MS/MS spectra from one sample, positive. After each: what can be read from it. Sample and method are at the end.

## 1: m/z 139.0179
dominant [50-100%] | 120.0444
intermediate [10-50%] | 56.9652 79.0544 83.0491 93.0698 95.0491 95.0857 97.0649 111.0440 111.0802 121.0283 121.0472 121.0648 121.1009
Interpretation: Likely calcium adduct ion: CaC4H7N2O+. A better scan would help confirm this. Confidence 0.77. RT = 396 s

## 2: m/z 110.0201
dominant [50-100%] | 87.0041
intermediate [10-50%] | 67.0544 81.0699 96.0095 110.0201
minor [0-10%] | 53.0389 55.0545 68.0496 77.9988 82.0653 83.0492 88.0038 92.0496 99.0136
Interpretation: No confident formula. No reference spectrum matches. RT = 399 s

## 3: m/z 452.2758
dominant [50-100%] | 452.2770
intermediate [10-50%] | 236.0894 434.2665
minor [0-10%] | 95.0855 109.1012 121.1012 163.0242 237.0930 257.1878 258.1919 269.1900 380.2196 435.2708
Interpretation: Tentatively Antibiotic PF 1052, CCC(C)C1C(=O)C(=C(O)C2C3C(C)CC(C)CC3C=CC2C2(C)OC2C)C(=O)N1C or a related isomer (C26H39NO4, [M+Na]+). Likely class: Pyrrolidines. Confidence 0.54. RT = 399 s.
Possible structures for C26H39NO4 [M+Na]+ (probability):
- Antibiotic PF 1052, CCC(C)C1C(=O)C(=C(O)C2C3C(C)CC(C)CC3C=CC2C2(C)OC2C)C(=O)N1C 54%
- C=C(C(C)O)C1C=CC2CC(C)CC(C)C2C1C(O)=C1C(=O)C(C(C)CC)N(C)C1=O 4%
- Trichobotrysin A, CCC(C)C1C(=O)C(=C(O)C2C3C(C)CCCC3C=C(C)C2C2(C)OC2C)C(=O)N1C 4%
- something else 38%
Peaks:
- 452.2770 C26H39NNaO4+ precursor
- 434.2665 C26H37NNaO3+ loss of H2O
- 380.2196 C22H31NNaO3+ loss of C4H8O
- 257.1878 C16H26NaO+
- 236.0894 C10H15NNaO4+
- 109.1012 C8H13+
- 95.0855 C7H11+

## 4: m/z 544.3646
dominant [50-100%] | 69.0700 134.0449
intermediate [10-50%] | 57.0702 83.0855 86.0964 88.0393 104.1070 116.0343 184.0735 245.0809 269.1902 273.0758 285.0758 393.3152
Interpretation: Best ion formula, uncertain: C32H50NO6+. Another ion of the same compound would help confirm this. Confidence 0.62. RT = 399 s.
Peaks:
- 393.3152 C28H41O+
- 285.0758 C16H13O5+
- 273.0758 C15H13O5+
- 269.1902 C19H25O+
- 245.0809 C14H13O4+
- 184.0735 C9H12O4+•
- 134.0449 C4H8NO4+
- 116.0343 C4H6NO3+
- 104.1070 C5H14NO+
- 88.0393 C3H6NO2+
- 86.0964 C5H12N+
- 83.0855 C6H11+
- 69.0700 C5H9+
- 57.0702 C4H9+

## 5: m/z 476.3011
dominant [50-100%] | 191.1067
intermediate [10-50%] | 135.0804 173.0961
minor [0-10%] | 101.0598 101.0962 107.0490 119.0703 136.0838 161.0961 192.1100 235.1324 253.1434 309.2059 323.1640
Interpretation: [M+NH4]+ of C27H38O6, probably CCCCOCCOCC(O)COc1ccc(C(C)(C)c2ccc(OCC3CO3)cc2)cc1. Likely class: Benzene and substituted derivatives. Confidence 0.78. RT = 402 s.
Possible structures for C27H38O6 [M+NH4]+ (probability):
- CCCCOCCOCC(O)COc1ccc(C(C)(C)c2ccc(OCC3CO3)cc2)cc1 78%
- something else 22%
Peaks:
- 309.2059 C18H29O4+
- 191.1067 C12H15O2+
- 173.0961 C12H13O+
- 135.0804 C9H11O+

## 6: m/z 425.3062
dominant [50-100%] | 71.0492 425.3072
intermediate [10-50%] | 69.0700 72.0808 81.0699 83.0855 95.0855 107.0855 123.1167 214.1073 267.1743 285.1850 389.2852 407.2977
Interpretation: Best ion formula, uncertain: C28H41O3+. A better scan would help confirm this. Confidence 0.88. RT = 402 s.
Peaks:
- 425.3072 C28H41O3+ precursor
- 389.2852 C28H37O+ loss of 2 H2O
- 285.1850 C19H25O2+
- 267.1743 C19H23O+
- 123.1167 C9H15+
- 107.0855 C8H11+
- 95.0855 C7H11+
- 83.0855 C6H11+
- 81.0699 C6H9+
- 71.0492 C4H7O+
- 69.0700 C5H9+

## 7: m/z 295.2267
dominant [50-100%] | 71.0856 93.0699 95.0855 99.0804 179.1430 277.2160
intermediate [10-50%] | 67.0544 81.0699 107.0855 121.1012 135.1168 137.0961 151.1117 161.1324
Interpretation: Tentatively the lipid FA 18:3;O (C18H30O3, [M+H]+). Confidence 0.54. RT = 402 s.
Peaks:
- 277.2160 C18H29O2+ loss of H2O
- 179.1430 C12H19O+
- 161.1324 C12H17+
- 151.1117 C10H15O+
- 137.0961 C9H13O+
- 135.1168 C10H15+
- 121.1012 C9H13+
- 107.0855 C8H11+
- 99.0804 C6H11O+
- 95.0855 C7H11+
- 93.0699 C7H9+
- 81.0699 C6H9+
- 71.0856 C5H11+
- 67.0544 C5H7+

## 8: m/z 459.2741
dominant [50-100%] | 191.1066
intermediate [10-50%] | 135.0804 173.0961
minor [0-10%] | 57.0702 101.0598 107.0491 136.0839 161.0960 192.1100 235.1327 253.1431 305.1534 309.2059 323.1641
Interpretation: [M+H]+ of C27H38O6, probably CCCCOCCOCC(O)COc1ccc(C(C)(C)c2ccc(OCC3CO3)cc2)cc1. Likely class: Benzene and substituted derivatives. Confidence 0.71. RT = 403 s.
Possible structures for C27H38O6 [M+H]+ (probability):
- CCCCOCCOCC(O)COc1ccc(C(C)(C)c2ccc(OCC3CO3)cc2)cc1 71%
- something else 29%
Peaks:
- 309.2059 C18H29O4+
- 191.1066 C12H15O2+
- 173.0961 C12H13O+
- 135.0804 C9H11O+

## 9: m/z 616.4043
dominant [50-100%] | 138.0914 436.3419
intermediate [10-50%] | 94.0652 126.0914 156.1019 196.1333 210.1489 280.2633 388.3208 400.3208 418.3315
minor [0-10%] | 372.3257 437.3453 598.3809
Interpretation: Likely formula C32H57NO10 ([M+H]+, ion C32H58NO10+). Confidence 0.86. RT = 403 s.
Peaks:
- 436.3419 C26H46NO4+
- 418.3315 C26H44NO3+
- 388.3208 C25H42NO2+
- 372.3257 C25H42NO+
- 280.2633 C18H34NO+
- 210.1489 C12H20NO2+
- 196.1333 C11H18NO2+
- 156.1019 C8H14NO2+
- 138.0914 C8H12NO+
- 126.0914 C7H12NO+
- 94.0652 C6H8N+

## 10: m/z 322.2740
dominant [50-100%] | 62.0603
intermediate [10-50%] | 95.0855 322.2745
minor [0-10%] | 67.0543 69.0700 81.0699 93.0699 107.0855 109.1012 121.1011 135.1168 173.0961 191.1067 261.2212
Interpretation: Tentatively the lipid NAE 18:3 (C20H35NO2, [M+H]+). Confidence 0.97. RT = 403 s.
Peaks:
- 322.2745 C20H36NO2+ precursor
- 173.0961 C12H13O+
- 135.1168 C10H15+
- 121.1011 C9H13+
- 109.1012 C8H13+
- 107.0855 C8H11+
- 95.0855 C7H11+
- 93.0699 C7H9+
- 81.0699 C6H9+
- 67.0543 C5H7+
- 62.0603 C2H8NO+

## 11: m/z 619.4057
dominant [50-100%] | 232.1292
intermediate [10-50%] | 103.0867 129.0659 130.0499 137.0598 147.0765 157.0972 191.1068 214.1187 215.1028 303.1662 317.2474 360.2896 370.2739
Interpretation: Likely formula C33H54N4O7 ([M+H]+, ion C33H55N4O7+). Confidence 0.80. RT = 405 s.
Peaks:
- 370.2739 C24H36NO2+
- 360.2896 C23H38NO2+
- 317.2474 C21H33O2+
- 303.1662 C12H23N4O5+
- 232.1292 C9H18N3O4+
- 215.1028 C9H15N2O4+
- 214.1187 C9H16N3O3+
- 191.1068 C12H15O2+
- 157.0972 C7H13N2O2+
- 147.0765 C5H11N2O3+
- 137.0598 C8H9O2+
- 130.0499 C5H8NO3+
- 129.0659 C5H9N2O2+
- 103.0867 C4H11N2O+

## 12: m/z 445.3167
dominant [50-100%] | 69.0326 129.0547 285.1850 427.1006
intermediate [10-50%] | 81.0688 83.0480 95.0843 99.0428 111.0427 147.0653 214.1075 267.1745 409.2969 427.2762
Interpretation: Mass differences fit 2 H2O to 409.2969. Low-mass fragments fit 147.0653 C6H11O4+, 129.0547 C6H9O3+. No confident formula. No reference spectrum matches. RT = 406 s

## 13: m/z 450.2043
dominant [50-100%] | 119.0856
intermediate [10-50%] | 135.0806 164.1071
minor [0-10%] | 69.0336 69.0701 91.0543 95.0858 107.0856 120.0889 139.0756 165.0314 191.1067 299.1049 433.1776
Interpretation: Likely formula C24H29ClO5 ([M+NH4]+, ion C24H33ClNO5+). Another ion of the same compound would help confirm this. Confidence 0.71. RT = 407 s.
Peaks:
- 433.1776 C24H30ClO5+ loss of NH3
- 164.1071 C10H14NO+
- 135.0806 C9H11O+
- 119.0856 C9H11+

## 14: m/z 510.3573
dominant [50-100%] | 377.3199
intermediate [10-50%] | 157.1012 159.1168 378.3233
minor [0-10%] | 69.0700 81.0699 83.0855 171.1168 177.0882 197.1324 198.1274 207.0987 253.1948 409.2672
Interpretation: Best ion formula, uncertain: C32H48NO4+. Confidence 0.88. RT = 408 s.
Peaks:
- 377.3199 C28H41+
- 171.1168 C13H15+
- 159.1168 C12H15+
- 157.1012 C12H13+
- 69.0700 C5H9+

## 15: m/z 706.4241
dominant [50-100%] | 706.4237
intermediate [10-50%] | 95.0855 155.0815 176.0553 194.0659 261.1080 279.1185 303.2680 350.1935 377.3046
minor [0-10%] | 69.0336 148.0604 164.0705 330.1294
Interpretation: Likely formula C35H61N3O10 ([M+Na]+, ion C35H61N3NaO10+). Likely class: Peptidomimetics. Another ion of the same compound would help confirm this. Confidence 0.81. RT = 408 s.
Peaks:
- 706.4237 C35H61N3NaO10+ precursor
- 377.3046 C24H41O3+
- 330.1294 C13H20N3O7+
- 303.2680 C21H35O+
- 279.1185 C10H19N2O7+
- 261.1080 C10H17N2O6+
- 194.0659 C6H12NO6+
- 176.0553 C6H10NO5+
- 164.0705 C9H10NO2+
- 155.0815 C7H11N2O2+
- 148.0604 C5H10NO4+
- 95.0855 C7H11+
- 69.0336 C4H5O+

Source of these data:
Organism: Alternaria
Mass spectrometer: Q Exactive
Material: fungal culture extract
Method: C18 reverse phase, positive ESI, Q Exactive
Time: 3 weeks
Extract: ethyl acetate
Dataset: Chemical and Genetic Fungal Diversity
Repository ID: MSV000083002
